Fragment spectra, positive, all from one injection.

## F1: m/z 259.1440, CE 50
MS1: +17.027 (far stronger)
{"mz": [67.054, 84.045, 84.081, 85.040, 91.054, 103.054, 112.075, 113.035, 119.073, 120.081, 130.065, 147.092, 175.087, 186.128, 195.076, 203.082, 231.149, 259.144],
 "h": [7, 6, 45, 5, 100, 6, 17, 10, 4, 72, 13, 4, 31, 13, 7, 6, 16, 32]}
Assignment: C15H19N2O2+; most likely C15H18N2O2 as [M+H]+. No structure assigned. (p = 0.80). RT 5.3 min.
Peak assignments: 259.144 C15H19N2O2+ precursor | 231.149 C14H19N2O+ (CO lost) | 203.082 C11H11N2O2+ (C4H8 lost) | 186.128 C13H16N+ (C2H3NO2 lost) | 175.087 C10H11N2O+ (C5H8O lost) | 147.092 C9H11N2+ | 130.065 C9H8N+ | 120.081 C8H10N+ | 113.035 C4H5N2O2+ | 112.075 C6H10NO+ | 103.054 C8H7+ | 91.054 C7H7+ | 85.040 C3H5N2O+ | 84.081 C5H10N+ | 84.045 C4H6NO+ | 67.054 C5H7+

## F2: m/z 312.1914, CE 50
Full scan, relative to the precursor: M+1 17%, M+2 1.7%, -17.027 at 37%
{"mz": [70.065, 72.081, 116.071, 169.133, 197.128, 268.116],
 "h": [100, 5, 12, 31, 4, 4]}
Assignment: Tentatively Pro-Val-Pro, CC(C)C(NC(=O)C1CCCN1)C(=O)N1CCCC1C(=O)O or a related isomer (C15H25N3O4, [M+H]+). (p = 0.64). RT 5.4 min.
Possible structures for C15H25N3O4 [M+H]+ (probability): Pro-Val-Pro, CC(C)C(NC(=O)C1CCCN1)C(=O)N1CCCC1C(=O)O, p=0.64 | Val-pro-pro, CC(C)C(N)C(=O)N1CCCC1C(=O)N1CCCC1C(=O)O, p=0.06 | not listed, p=0.30
Peak assignments: 197.128 C10H17N2O2+ | 169.133 C9H17N2O+ | 116.071 C5H10NO2+ | 72.081 C4H10N+ | 70.065 C4H8N+

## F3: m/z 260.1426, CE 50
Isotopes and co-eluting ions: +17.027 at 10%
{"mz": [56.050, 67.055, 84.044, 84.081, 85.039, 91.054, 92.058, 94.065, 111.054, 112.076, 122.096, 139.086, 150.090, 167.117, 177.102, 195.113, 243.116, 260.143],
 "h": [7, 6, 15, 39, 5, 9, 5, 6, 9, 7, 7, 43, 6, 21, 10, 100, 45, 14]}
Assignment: C11H22N3O2S+; most likely C11H21N3O2S as [M+H]+. No structure assigned. (p = 0.86). RT 5.3 min.
Peak assignments: 260.143 C11H22N3O2S+ precursor | 243.116 C11H19N2O2S+ (NH3 lost) | 195.113 C10H15N2O2+ (CH7NS lost) | 177.102 C10H13N2O+ (CH9NOS lost) | 167.117 C9H15N2O+ (C2H7NOS lost) | 150.090 C9H12NO+ | 139.086 C7H11N2O+ | 122.096 C8H12N+ | 112.076 C6H10NO+ | 111.054 C5H7N2O+ | 94.065 C6H8N+ | 91.054 C7H7+ | 85.039 C3H5N2O+ | 84.081 C5H10N+ | 84.044 C4H6NO+ | 67.055 C5H7+ | 56.050 C3H6N+

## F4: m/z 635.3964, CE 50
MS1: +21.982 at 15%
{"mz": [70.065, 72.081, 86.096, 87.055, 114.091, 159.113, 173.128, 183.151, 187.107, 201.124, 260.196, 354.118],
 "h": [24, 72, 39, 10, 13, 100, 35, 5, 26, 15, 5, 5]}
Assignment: C28H55N6O10+; most likely C14H27N3O5 as [2M+H]+. No structure assigned. Another ion of the same compound would help confirm this. (p = 0.90). RT 5.3 min.
Peak assignments: 260.196 C12H26N3O3+ | 201.124 C9H17N2O3+ | 187.107 C8H15N2O3+ | 173.128 C8H17N2O2+ | 159.113 C7H15N2O2+ | 114.091 C6H12NO+ | 87.055 C3H7N2O+ | 86.096 C5H12N+ | 72.081 C4H10N+ | 70.065 C4H8N+

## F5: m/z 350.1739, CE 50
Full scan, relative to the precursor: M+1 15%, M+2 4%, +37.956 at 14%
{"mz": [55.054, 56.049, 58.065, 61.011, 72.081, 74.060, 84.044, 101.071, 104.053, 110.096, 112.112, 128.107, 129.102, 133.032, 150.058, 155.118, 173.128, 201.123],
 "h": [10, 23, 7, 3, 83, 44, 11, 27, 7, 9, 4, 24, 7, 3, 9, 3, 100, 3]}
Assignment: Tentatively Thr-Val-Met, CSCCC(NC(=O)C(NC(=O)C(N)C(C)O)C(C)C)C(=O)O or a related isomer (C14H27N3O5S, [M+H]+). Likely class: Carboxylic acids and derivatives. (p = 0.68). RT 5.4 min.
Possible structures for C14H27N3O5S [M+H]+ (probability): Thr-Val-Met, CSCCC(NC(=O)C(NC(=O)C(N)C(C)O)C(C)C)C(=O)O, p=0.68 | Val-Thr-Met, CSCCC(NC(=O)C(NC(=O)C(N)C(C)C)C(C)O)C(=O)O, p=0.05 | not listed, p=0.27
Peak assignments: 173.128 C8H17N2O2+ | 150.058 C5H12NO2S+ | 129.102 C6H13N2O+ | 128.107 C7H14NO+ | 110.096 C7H12N+ | 104.053 C4H10NS+ | 101.071 C4H9N2O+ | 84.044 C4H6NO+ | 74.060 C3H8NO+ | 72.081 C4H10N+ | 58.065 C3H8N+ | 56.049 C3H6N+ | 55.054 C4H7+

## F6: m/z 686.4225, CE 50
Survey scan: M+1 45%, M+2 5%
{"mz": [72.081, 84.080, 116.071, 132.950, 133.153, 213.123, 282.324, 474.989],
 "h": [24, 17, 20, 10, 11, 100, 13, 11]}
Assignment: Small ions: 116.071 C5H10NO2+, 84.080 C5H10N+, 72.081 C4H10N+. Possible markers: 84.080 (lysine or pipecolate immonium). Formula: undetermined. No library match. RT 5.3 min.

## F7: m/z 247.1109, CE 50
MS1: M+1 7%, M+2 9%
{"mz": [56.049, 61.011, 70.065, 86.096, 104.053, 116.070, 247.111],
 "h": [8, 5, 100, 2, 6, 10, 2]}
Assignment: [M+H]+ of C10H18N2O3S; probably Methionylproline, CSCCC(N)C(=O)N1CCCC1C(=O)O or a near isomer. Likely class: Carboxylic acids and derivatives. (p = 0.73). RT 5.3 min.
Possible structures for C10H18N2O3S [M+H]+ (probability): Methionylproline, CSCCC(N)C(=O)N1CCCC1C(=O)O, p=0.73 | Prolyl-Methionine, CSCCC(NC(=O)C1CCCN1)C(=O)O, p=0.04 | not listed, p=0.23
Peak assignments: 247.111 C10H19N2O3S+ precursor | 116.070 C5H10NO2+ | 104.053 C4H10NS+ | 70.065 C4H8N+ | 61.011 C2H5S+ | 56.049 C3H6N+

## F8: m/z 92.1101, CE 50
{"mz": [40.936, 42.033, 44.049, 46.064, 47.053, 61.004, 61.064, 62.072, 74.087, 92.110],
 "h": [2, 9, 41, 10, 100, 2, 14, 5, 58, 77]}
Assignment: Mass differences fit C2H7N to 47.053. Formula: undetermined. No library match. RT 5.3 min.

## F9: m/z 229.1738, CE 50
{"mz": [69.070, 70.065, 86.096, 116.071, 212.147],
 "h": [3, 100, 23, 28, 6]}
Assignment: Composition C11H22N3O2+; not identified further. The selected precursor is its M+1 isotope peak. (p = 0.95) The spectrum may be mixed. RT 5.3 min.

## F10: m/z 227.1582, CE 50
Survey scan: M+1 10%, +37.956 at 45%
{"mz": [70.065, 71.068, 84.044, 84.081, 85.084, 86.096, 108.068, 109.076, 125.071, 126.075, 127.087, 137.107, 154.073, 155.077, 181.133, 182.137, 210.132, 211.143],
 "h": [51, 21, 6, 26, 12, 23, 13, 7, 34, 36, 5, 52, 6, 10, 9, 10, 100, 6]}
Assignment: C11H20N3O2+; most likely C11H19N3O2 as [M+H]+. No structure assigned. The selected precursor is its M+1 isotope peak. (p = 0.77). RT 5.3 min.

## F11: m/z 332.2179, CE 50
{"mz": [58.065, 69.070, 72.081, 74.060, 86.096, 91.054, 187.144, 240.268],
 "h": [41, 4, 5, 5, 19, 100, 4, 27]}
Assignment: C15H30N3O5+; most likely C15H29N3O5 as [M+H]+. No structure assigned. This scan alone may not settle the call. (p = 0.92) The spectrum may be mixed. RT 5.3 min.
Possible structures for C15H29N3O5 [M+H]+ (probability): Ile-Thr-Val, CCC(C)C(N)C(=O)NC(C(=O)NC(C(=O)O)C(C)C)C(C)O, p=0.45 | Leu-Thr-Val, CC(C)CC(N)C(=O)NC(C(=O)NC(C(=O)O)C(C)C)C(C)O, p=0.07 | not listed, p=0.48
Peak assignments: 91.054 C7H7+ | 86.096 C5H12N+ | 74.060 C3H8NO+ | 72.081 C4H10N+ | 58.065 C3H8N+

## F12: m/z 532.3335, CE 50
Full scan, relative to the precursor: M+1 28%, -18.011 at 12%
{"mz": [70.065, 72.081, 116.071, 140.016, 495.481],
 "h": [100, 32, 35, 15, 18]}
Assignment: Small ions: 116.071 C5H10NO2+, 72.081 C4H10N+, 70.065 C4H8N+. Possible markers: 70.065 (proline immonium). Formula: undetermined. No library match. RT 5.3 min.

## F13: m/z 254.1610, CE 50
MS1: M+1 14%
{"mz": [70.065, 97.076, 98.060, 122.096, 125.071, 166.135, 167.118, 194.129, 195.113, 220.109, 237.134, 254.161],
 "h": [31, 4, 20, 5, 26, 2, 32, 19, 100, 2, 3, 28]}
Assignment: Tentatively Verpacamide A, NC(N)=NCCCC1NC(=O)C2CCCN2C1=O or a related isomer (C11H19N5O2, [M+H]+). (p = 0.59). RT 5.3 min.
Possible structures for C11H19N5O2 [M+H]+ (probability): Verpacamide A, NC(N)=NCCCC1NC(=O)C2CCCN2C1=O, p=0.59 | not listed, p=0.41
Peak assignments: 254.161 C11H20N5O2+ precursor | 195.113 C10H15N2O2+ (CH5N3 lost) | 194.129 C10H16N3O+ (CH4N2O lost) | 167.118 C9H15N2O+ (C2H5N3O lost) | 125.071 C6H9N2O+ | 122.096 C8H12N+ | 98.060 C5H8NO+ | 70.065 C4H8N+

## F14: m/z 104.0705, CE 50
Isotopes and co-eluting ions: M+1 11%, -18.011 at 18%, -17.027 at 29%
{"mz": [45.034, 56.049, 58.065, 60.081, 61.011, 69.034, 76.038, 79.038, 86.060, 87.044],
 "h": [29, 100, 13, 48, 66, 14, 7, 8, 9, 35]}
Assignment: C4H10NO2+; most likely C4H9NO2 as [M+H]+. No structure assigned. (p = 0.82). RT 5.3 min.
Possible structures for C4H9NO2 [M+H]+ (probability): (3-aminooxetan-3-yl)methanol, NC1(CO)COC1, p=0.11 | not listed, p=0.89
Peak assignments: 87.044 C4H7O2+ (NH3 lost) | 86.060 C4H8NO+ (H2O lost) | 76.038 C2H6NO2+ (C2H4 lost) | 69.034 C4H5O+ (H2O + NH3 lost) | 60.081 C3H10N+ (CO2 lost) | 58.065 C3H8N+ (CH2O2 lost) | 56.049 C3H6N+ (CH4O2 lost) | 45.034 C2H5O+ (C2H5NO lost)

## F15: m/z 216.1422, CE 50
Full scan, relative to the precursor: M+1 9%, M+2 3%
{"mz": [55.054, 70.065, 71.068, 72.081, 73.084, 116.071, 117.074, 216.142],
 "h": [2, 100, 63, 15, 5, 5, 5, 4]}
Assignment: [M+H]+ of C10H18N2O3; probably H-Pro-Val-OH, CC(C)C(NC(=O)C1CCCN1)C(=O)O or a near isomer. The selected precursor is its M+1 isotope peak. (p = 0.73). RT 5.3 min.

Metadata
Source: Escherichia coli
Mass spectrometer: Thermo Orbitrap Exploris 240
Strain: clinical isolate
Time: 0 h
Dose: 4x MIC
Material: culture supernatant
Data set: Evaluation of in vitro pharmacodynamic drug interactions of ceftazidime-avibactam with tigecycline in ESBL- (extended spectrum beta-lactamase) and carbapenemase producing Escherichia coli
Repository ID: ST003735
